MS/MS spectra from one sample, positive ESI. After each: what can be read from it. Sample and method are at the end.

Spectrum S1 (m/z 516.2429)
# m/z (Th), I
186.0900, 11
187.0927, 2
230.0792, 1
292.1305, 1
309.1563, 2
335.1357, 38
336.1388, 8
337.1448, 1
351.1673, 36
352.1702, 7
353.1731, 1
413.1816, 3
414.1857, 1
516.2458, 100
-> Ranked ion formulas (unconfirmed): C24H38NO11+ (score 0.22, explains 96%). Retention time: 377 s.

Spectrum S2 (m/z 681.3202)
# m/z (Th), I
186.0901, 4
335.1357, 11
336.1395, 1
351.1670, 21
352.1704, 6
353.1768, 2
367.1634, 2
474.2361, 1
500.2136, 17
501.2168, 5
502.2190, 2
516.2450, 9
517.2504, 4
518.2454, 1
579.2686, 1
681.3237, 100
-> Ranked ion formulas (unconfirmed): C36H50NaO11+ (score 0.09, explains 100%). Retention time: 393 s.

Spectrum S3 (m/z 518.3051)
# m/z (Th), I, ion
413.2653, 40, 
414.2685, 14, 
456.3077, 5, C26H43NNaO4+ loss of CH2O3
482.2829, 6, 
500.2984, 16, C27H43NNaO6+ loss of H2O
501.3011, 12, 
518.3087, 100, C27H45NNaO7+ precursor
-> [M+Na]+ of C27H45NO7; probably Ser-CA, CC(CCC(=O)NC(CO)C(=O)O)C1CCC2C3C(O)CC4CC(O)CCC4(C)C3CC(O)C12C or a near isomer. Retention time: 583 s.
Ranked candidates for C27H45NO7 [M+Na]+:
Ser-CA, CC(CCC(=O)NC(CO)C(=O)O)C1CCC2C3C(O)CC4CC(O)CCC4(C)C3CC(O)C12C (0.26)
other (0.74)

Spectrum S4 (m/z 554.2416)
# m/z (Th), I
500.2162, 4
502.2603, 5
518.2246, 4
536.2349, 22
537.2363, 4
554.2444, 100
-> Neutral losses: H2O to 536.2349, 2 H2O to 518.2246, 3 H2O to 500.2162. Retention time: 599 s.

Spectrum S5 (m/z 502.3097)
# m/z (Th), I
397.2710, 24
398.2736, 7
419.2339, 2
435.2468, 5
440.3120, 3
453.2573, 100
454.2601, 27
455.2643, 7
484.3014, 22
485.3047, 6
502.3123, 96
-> Neutral losses: H2O to 484.3014. Ranked ion formulas (unconfirmed): C24H44N3O8+ (score 0.55, explains 94%). The first would be C24H43N3O8 as [M+H]+. Assuming C24H44N3O8+: fragment formulas: 484.3014 C24H42N3O7+, 453.2573 C23H37N2O7+, 435.2468 C23H35N2O6+, 397.2710 C21H37N2O5+. Retention time: 635 s.

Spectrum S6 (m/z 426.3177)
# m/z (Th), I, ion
145.1043, 6, 
147.1182, 3, 
157.1037, 3, 
159.1190, 6, C12H15+
161.1340, 4, C12H17+
162.1338, 5, 
169.1042, 3, 
173.1341, 3, 
181.1265, 3, 
185.1340, 6, C14H17+
199.1481, 5, C15H19+
201.1648, 4, C15H21+
207.1399, 3, 
209.1330, 4, 
213.1655, 10, C16H21+
215.1795, 3, 
221.1535, 3, 
227.1448, 4, C16H19O+ loss of C8H25NO4
227.1812, 6, C17H23+ loss of C7H21NO5
237.1640, 4, 
239.1778, 3, 
241.1949, 8, 
245.1543, 10, 
247.1694, 4, 
254.2019, 4, 
255.2089, 5, 
259.1704, 4, 
260.1737, 4, 
261.1857, 5, 
273.1834, 6, 
319.2426, 7, 
337.2515, 8, C24H33O+ loss of H11NO4
355.2624, 100, C24H35O2+ loss of H9NO3
356.2656, 27, 
357.2672, 4, 
373.2742, 4, 
-> [M+NH4]+ of C24H40O5; probably cholic acid, CC(CCC(=O)O)C1CCC2C3C(O)CC4CC(O)CCC4(C)C3CC(O)C12C or a near isomer. This scan alone may not settle the call. Retention time: 636 s.
Ranked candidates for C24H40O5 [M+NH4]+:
cholic acid, CC(CCC(=O)O)C1CCC2C3C(O)CC4CC(O)CCC4(C)C3CC(O)C12C (0.21)
Muricholic acid, CC(CCC(=O)O)C1CCC2C3C(O)C(O)C4CC(O)CCC4(C)C3CCC12C (0.06)
1,3,12-Trihydroxycholan-24-oic acid, CC(CCC(=O)O)C1CCC2C3CCC4CC(O)CC(O)C4(C)C3CC(O)C12C (0.03)
other (0.70)

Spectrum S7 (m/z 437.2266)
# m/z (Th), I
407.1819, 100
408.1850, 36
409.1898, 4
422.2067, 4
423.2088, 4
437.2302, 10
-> Ranked ion formulas (unconfirmed): C34H29+ (score 0.40, explains 91%). Retention time: 758 s.

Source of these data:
Organism or sample type: Streptomyces
MS platform: Bruker maXis ESI Quadrupole TOF
Study design: Extracts of many Streptomyces strains, mostly insect-associated, were profiled by untargeted LC-MS metabolomics to compare chemical diversity. Each run is a different strain grown on agar, so the design is a strain survey without defined replicate groups.
Extract: methanol, solid phase extraction
Material: agar culture extract
Medium: YPM agar
